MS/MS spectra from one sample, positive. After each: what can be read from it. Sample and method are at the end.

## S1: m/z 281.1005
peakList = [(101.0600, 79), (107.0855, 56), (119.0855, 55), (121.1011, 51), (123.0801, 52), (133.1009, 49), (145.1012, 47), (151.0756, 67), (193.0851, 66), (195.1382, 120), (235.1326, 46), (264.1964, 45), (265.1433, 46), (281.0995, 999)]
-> Small ions: 145.1012 C11H13+, 133.1009 C10H13+, 121.1011 C9H13+, 119.0855 C9H11+, 107.0855 C8H11+. Observed at 413 s.

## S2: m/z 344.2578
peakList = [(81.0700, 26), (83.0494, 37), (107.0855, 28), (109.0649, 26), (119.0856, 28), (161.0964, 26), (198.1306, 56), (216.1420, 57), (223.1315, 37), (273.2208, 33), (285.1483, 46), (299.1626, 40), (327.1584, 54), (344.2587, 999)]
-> Small ions: 119.0856 C9H11+, 107.0855 C8H11+, 81.0700 C6H9+. Observed at 413 s.

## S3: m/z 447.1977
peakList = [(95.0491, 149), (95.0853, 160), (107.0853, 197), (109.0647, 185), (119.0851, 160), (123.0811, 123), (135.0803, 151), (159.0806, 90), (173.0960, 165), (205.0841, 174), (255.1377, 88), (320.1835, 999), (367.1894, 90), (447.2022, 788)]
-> Small ions: 123.0811 C8H11O+, 119.0851 C9H11+, 107.0853 C8H11+, 95.0853 C7H11+. Observed at 412 s.

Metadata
Source given for the study: environmental samples
MS platform: Q Exactive
Study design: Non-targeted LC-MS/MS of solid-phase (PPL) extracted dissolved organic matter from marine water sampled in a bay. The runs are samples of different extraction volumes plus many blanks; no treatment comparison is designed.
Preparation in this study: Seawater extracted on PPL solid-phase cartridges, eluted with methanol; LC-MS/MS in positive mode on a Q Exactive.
Run details: method: positive mode; extract: PPL solid-phase extraction; material: seawater dissolved organic matter
Title: Marine DOM Hawaii K-Bay Survey
